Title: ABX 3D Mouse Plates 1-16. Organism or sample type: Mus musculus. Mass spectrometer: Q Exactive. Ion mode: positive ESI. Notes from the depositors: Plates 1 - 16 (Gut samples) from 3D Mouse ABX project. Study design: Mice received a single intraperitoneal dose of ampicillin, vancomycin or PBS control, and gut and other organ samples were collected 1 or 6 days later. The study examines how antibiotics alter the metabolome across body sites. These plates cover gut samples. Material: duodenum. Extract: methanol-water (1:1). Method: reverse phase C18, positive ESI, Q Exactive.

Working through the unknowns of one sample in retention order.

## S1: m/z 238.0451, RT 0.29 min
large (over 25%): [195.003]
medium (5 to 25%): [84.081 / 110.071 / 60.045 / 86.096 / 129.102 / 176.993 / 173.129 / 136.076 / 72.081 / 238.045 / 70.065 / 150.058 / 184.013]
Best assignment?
[M+Na]+ of C5H14NO6P, probably glycerol-3-phosphoethanolamine, NCCOP(=O)(O)OCC(O)CO. Likely class: Glycerophospholipids.
Ranked candidates for C5H14NO6P [M+Na]+: glycerol-3-phosphoethanolamine, NCCOP(=O)(O)OCC(O)CO, p=83% | not listed, p=17%
Assigned peaks: 60.045: C2H6NO+ (loss of C3H8NaO5P) | 70.065: C4H8N+ (loss of CH6NaO6P) | 72.081: C4H10N+ (loss of CH4NaO6P) | 84.081: C5H10N+ (loss of H4NaO6P) | 86.096: C5H12N+ (loss of H2NaO6P) | 176.993: C3H7NaO5P+ (loss of C2H7NO) | 195.003: C3H9NaO6P+ (loss of C2H5N) | 238.045: C5H14NNaO6P+ (precursor)

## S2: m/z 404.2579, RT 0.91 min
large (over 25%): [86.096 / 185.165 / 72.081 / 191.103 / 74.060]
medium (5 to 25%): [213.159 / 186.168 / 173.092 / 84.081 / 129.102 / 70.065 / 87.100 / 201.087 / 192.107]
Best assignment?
Ion C18H35N4O6+, likely [M+H]+ of C18H34N4O6; structure open. The selected precursor is its M+1 isotope peak.

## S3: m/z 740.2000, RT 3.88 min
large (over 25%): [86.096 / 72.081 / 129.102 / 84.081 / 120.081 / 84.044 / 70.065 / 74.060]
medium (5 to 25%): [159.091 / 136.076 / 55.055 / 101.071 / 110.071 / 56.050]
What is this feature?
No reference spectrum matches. Formula: undetermined. Low-mass fragments fit 159.091 C10H11N2+, 136.076 C8H10NO+, 120.081 C8H10N+, 110.071 C5H8N3+, 101.071 C4H9N2O+, 86.096 C5H12N+, 84.081 C5H10N+, 84.044 C4H6NO+, 74.060 C3H8NO+, 72.081 C4H10N+, 70.065 C4H8N+, 56.050 C3H6N+, 55.055 C4H7+. Possible markers: 159.091 (tryptophan immonium), 136.076 (tyrosine immonium), 120.081 (phenylalanine immonium).

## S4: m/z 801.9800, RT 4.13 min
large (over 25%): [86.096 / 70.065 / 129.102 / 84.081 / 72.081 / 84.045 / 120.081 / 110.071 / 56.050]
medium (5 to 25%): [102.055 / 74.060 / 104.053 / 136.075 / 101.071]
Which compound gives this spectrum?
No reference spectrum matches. Formula: undetermined. Low-mass fragments fit 136.075 C8H10NO+, 120.081 C8H10N+, 110.071 C5H8N3+, 102.055 C4H8NO2+, 101.071 C4H9N2O+, 86.096 C5H12N+, 84.081 C5H10N+, 84.045 C4H6NO+, 74.060 C3H8NO+, 72.081 C4H10N+, 70.065 C4H8N+, 56.050 C3H6N+. Possible markers: 136.075 (tyrosine immonium), 120.081 (phenylalanine immonium), 110.071 (histidine immonium).

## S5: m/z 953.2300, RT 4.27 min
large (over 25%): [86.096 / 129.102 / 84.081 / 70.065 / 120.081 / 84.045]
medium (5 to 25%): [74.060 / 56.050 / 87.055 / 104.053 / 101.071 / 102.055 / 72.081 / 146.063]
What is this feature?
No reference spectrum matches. Formula: undetermined. Low-mass fragments fit 120.081 C8H10N+, 102.055 C4H8NO2+, 101.071 C4H9N2O+, 87.055 C3H7N2O+, 86.096 C5H12N+, 84.081 C5H10N+, 84.045 C4H6NO+, 74.060 C3H8NO+, 72.081 C4H10N+, 70.065 C4H8N+, 56.050 C3H6N+. Possible markers: 120.081 (phenylalanine immonium), 86.096 (leucine or isoleucine immonium), 84.081 (lysine or pipecolate immonium).

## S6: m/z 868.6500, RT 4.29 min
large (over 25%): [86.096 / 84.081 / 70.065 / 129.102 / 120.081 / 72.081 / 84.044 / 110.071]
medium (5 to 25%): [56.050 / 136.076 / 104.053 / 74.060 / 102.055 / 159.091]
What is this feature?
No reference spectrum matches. Formula: undetermined. Low-mass fragments fit 159.091 C10H11N2+, 136.076 C8H10NO+, 120.081 C8H10N+, 110.071 C5H8N3+, 102.055 C4H8NO2+, 86.096 C5H12N+, 84.081 C5H10N+, 84.044 C4H6NO+, 74.060 C3H8NO+, 72.081 C4H10N+, 70.065 C4H8N+, 56.050 C3H6N+. Possible markers: 120.081 (phenylalanine immonium), 110.071 (histidine immonium), 86.096 (leucine or isoleucine immonium).

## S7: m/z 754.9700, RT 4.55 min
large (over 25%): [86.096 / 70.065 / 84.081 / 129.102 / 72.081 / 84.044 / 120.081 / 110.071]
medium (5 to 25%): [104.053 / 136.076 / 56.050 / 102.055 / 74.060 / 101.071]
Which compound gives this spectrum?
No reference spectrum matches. Formula: undetermined. Low-mass fragments fit 136.076 C8H10NO+, 120.081 C8H10N+, 110.071 C5H8N3+, 102.055 C4H8NO2+, 101.071 C4H9N2O+, 86.096 C5H12N+, 84.081 C5H10N+, 84.044 C4H6NO+, 74.060 C3H8NO+, 72.081 C4H10N+, 70.065 C4H8N+, 56.050 C3H6N+. Possible markers: 136.076 (tyrosine immonium), 120.081 (phenylalanine immonium), 110.071 (histidine immonium).

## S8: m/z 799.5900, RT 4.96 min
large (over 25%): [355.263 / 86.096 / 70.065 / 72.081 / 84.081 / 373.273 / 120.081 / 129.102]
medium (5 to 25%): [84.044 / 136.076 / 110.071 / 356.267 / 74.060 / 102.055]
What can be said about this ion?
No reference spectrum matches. Formula: undetermined. Low-mass fragments fit 136.076 C8H10NO+, 120.081 C8H10N+, 110.071 C5H8N3+, 102.055 C4H8NO2+, 86.096 C5H12N+, 84.081 C5H10N+, 84.044 C4H6NO+, 74.060 C3H8NO+, 72.081 C4H10N+, 70.065 C4H8N+. Possible markers: 136.076 (tyrosine immonium), 120.081 (phenylalanine immonium), 86.096 (leucine or isoleucine immonium).
